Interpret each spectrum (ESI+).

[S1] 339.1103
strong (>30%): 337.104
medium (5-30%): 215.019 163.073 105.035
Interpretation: Tentatively Diethylene glycol dibenzoate, O=C(OCCOCCOC(=O)c1ccccc1)c1ccccc1 (C18H18O5, [M+Na]+). The selected precursor is its M+2 isotope peak. tR 0.7 min.

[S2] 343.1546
strong (>30%): 163.075 [C10H11O2+] 105.034 [C7H5O+]
medium (5-30%): 285.062 106.038
Interpretation: Tentatively Di(propylene glycol) dibenzoate, CC(COCC(C)OC(=O)c1ccccc1)OC(=O)c1ccccc1 (C20H22O5, [M+H]+). tR 0.6 min.
Structure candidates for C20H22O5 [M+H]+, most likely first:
- Di(propylene glycol) dibenzoate, CC(COCC(C)OC(=O)c1ccccc1)OC(=O)c1ccccc1, p=60%
- 2-(2-benzoyloxypropoxy)propyl benzoate, CC(COC(=O)c1ccccc1)OCC(C)OC(=O)c1ccccc1, p=11%
- 3-(3-benzoyloxypropoxy)propyl benzoate, O=C(OCCCOCCCOC(=O)c1ccccc1)c1ccccc1, p=10%
- 2-(1-benzoyloxypropan-2-yloxy)propyl benzoate, CC(COC(=O)c1ccccc1)OC(C)COC(=O)c1ccccc1, p=9%
- not listed, p=10%

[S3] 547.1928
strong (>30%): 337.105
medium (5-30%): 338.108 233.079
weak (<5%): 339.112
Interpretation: Candidate ion formulas, none certain: C26H31N2O11+ 0.12. tR 0.2 min.

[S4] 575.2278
strong (>30%): 365.137 337.104 261.109 [C13H18NaO4+]
medium (5-30%): 366.140 338.108 262.115 233.076
weak (<5%): 367.136
Interpretation: Likely formula C31H36O9 ([M+Na]+, ion C31H36NaO9+). tR 0.4 min.

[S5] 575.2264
strong (>30%): 366.140 365.137 337.106 261.109 [C13H18NaO4+]
medium (5-30%): 338.109 262.114 233.084 [C13H13O4+]
weak (<5%): 367.142 365.075 105.033
Interpretation: Likely formula C31H36O9 ([M+Na]+, ion C31H36NaO9+). tR 0.9 min.

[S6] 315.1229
strong (>30%): 149.060 [C9H9O2+]
medium (5-30%): 150.063 105.034 [C7H5O+]
Interpretation: Tentatively Diethylene glycol dibenzoate, O=C(OCCOCCOC(=O)c1ccccc1)c1ccccc1 (C18H18O5, [M+H]+). tR 0.5 min.
Structure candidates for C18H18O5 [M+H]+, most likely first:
- Diethylene glycol dibenzoate, O=C(OCCOCCOC(=O)c1ccccc1)c1ccccc1, p=56%
- not listed, p=44%

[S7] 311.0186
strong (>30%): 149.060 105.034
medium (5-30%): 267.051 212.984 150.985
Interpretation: Candidate ion formulas, none certain: C13H11O7S+ 0.20; C11H12NaO7S+ 0.14. tR 0.4 min.

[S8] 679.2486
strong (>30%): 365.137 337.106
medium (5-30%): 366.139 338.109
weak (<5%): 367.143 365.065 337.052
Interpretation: Candidate ion formulas, none certain: C29H43O18+ 0.21. tR 0.7 min.

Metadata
MS platform: maXis
Run details: run type: blank; method: C18 RP-UPLC maXis Impact positive mode
Keywords: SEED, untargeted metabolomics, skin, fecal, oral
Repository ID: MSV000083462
